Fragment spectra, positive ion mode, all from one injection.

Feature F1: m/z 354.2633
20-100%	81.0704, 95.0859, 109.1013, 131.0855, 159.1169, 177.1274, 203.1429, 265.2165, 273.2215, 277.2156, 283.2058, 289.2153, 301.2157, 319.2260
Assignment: Fragments with one fitting formula: 131.0855 C10H11+, 109.1013 C8H13+, 95.0859 C7H11+, 81.0704 C6H9+. It comes off at 4.9 min.

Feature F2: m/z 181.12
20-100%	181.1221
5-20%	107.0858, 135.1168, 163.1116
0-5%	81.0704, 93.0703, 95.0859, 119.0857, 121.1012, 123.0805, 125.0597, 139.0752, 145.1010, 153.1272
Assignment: Fragments with one fitting formula: 107.0858 C8H11+. It comes off at 4.9 min.

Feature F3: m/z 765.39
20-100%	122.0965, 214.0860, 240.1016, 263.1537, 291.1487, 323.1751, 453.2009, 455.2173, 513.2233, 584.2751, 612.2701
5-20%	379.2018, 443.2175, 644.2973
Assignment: Fragments with one fitting formula: 122.0965 C8H12N+. It comes off at 4.9 min.

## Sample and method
Acquired on: Q Exactive
This injection: dose: 10 uM; material: mixture of 137 standard compounds; run type: standard; method: Q Exactive
Dataset: 137 Standarts QE No Background
MassIVE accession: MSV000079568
